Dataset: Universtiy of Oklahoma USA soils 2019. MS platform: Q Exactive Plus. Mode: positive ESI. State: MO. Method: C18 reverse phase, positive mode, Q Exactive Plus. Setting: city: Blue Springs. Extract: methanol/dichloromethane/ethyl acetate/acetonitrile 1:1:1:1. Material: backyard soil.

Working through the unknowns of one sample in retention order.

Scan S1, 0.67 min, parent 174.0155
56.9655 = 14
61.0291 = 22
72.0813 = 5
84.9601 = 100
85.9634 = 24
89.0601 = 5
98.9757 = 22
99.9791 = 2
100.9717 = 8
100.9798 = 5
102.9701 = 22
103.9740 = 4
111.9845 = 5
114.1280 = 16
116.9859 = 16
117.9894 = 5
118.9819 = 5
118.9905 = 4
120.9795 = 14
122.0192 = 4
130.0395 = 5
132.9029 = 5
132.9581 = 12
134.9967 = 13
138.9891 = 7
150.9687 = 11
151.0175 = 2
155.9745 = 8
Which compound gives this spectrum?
Reads as inorganic or metal-containing ion. Confidence 0.80.

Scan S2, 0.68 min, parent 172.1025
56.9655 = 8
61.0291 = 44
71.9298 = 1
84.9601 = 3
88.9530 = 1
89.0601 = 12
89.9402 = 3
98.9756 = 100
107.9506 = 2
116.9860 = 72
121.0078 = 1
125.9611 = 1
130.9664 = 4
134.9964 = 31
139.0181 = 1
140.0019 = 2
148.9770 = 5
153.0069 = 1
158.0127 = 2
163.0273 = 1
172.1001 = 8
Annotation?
No confident formula. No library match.

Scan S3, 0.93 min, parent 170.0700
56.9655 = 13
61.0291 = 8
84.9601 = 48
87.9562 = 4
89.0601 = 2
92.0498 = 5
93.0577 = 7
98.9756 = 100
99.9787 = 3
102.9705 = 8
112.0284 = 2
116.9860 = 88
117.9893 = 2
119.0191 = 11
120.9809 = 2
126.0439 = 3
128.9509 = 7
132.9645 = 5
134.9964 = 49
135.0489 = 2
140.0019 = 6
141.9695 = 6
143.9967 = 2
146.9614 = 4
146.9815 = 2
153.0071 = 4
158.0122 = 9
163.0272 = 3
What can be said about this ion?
Small ions: 92.0498 C6H6N+, 61.0291 C2H5O2+. No confident formula. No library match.
